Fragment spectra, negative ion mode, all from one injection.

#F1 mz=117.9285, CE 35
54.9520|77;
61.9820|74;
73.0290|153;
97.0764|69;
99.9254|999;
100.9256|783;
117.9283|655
Reads as inorganic or metal-containing ion. Confidence 0.80. tR 0.5 min.

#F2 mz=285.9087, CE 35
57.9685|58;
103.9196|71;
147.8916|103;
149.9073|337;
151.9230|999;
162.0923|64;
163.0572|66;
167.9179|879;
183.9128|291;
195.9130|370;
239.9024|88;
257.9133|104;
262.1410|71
Reads as inorganic or metal-containing ion. Confidence 0.80. tR 0.5 min.

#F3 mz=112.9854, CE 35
68.9955|999 "CF3- (CO2 lost)";
76.8041|25;
83.1552|23;
84.9904|28;
97.4775|22;
109.0017|25
Tentatively Trifluoroacetic acid, O=C(O)C(F)(F)F (C2HF3O2, [M-H]-). Confidence 0.51. tR 0.5 min.
Chance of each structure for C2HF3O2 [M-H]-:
Trifluoroacetic acid, O=C(O)C(F)(F)F, p=0.51
something else, p=0.49

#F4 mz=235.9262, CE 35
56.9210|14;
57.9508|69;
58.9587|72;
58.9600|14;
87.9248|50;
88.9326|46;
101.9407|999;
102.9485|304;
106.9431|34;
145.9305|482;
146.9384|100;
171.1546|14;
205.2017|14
Reads as inorganic or metal-containing ion. Confidence 0.80. tR 0.5 min.

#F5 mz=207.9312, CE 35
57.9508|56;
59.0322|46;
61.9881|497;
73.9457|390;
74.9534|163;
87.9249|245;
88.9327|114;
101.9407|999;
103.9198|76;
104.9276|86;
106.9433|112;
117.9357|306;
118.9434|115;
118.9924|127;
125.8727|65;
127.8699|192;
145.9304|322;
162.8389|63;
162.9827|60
Reads as inorganic or metal-containing ion. Confidence 0.80. tR 0.5 min.

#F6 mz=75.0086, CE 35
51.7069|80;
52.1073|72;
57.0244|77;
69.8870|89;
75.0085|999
Composition C2H3O3-; not identified further. A better scan would help confirm this. tR 0.5 min.

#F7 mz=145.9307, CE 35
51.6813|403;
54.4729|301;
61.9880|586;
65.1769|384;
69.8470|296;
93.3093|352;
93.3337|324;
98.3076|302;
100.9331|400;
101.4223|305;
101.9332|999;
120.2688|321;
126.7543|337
Reads as inorganic or metal-containing ion. A better scan would help confirm this. Confidence 0.78. tR 0.5 min.

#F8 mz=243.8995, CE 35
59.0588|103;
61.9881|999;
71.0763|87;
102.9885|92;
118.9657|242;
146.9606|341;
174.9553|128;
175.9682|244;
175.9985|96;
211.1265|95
Reads as inorganic or metal-containing ion. Confidence 0.80. tR 0.5 min.

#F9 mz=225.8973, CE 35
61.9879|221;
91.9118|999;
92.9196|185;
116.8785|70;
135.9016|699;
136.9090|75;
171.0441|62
Reads as inorganic or metal-containing ion. Confidence 0.80. tR 0.5 min.

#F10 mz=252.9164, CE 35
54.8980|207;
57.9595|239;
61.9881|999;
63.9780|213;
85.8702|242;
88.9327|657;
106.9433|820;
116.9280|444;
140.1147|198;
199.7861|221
Reads as inorganic or metal-containing ion. Confidence 0.80. tR 0.5 min.

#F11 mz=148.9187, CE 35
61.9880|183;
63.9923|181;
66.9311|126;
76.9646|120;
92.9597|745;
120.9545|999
Reads as inorganic or metal-containing ion. Confidence 0.80. The spectrum may be mixed. tR 0.5 min.

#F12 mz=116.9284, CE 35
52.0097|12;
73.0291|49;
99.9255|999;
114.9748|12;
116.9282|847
Reads as inorganic or metal-containing ion. Confidence 0.65. tR 0.5 min.

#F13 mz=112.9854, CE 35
52.7057|25;
54.7388|26;
58.4765|26;
59.6628|23;
65.8342|26;
66.3183|27;
68.9955|999 "CF3- (CO2 lost)";
81.1984|28;
84.9903|27;
93.2435|28;
98.8757|25
Likely Trifluoroacetic acid, O=C(O)C(F)(F)F (C2HF3O2, [M-H]-). A better scan would help confirm this. Confidence 0.76. tR 0.5 min.
Chance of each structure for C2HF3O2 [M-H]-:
Trifluoroacetic acid, O=C(O)C(F)(F)F, p=0.76
something else, p=0.24

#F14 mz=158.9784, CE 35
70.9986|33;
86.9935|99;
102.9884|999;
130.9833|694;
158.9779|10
Probably not a sample metabolite as such: magnesium adduct ion, MgC3H3O6-. Confidence 0.86. tR 0.5 min.

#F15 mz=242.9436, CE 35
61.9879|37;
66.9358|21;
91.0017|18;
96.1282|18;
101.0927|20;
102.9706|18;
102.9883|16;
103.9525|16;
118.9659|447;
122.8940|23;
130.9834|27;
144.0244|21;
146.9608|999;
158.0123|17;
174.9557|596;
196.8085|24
Reads as inorganic or metal-containing ion. A better scan would help confirm this. Confidence 0.78. tR 0.5 min.

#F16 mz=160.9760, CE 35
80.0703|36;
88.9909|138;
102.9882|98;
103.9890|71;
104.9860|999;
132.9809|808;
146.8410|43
Reads as inorganic or metal-containing ion. Confidence 0.80. tR 0.5 min.

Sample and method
Organism: Vibrio cholerae
Acquired on: Thermo Fusion Orbitrap
Method: rp neg
Strain: N16961 background
Material: bacterial cells
This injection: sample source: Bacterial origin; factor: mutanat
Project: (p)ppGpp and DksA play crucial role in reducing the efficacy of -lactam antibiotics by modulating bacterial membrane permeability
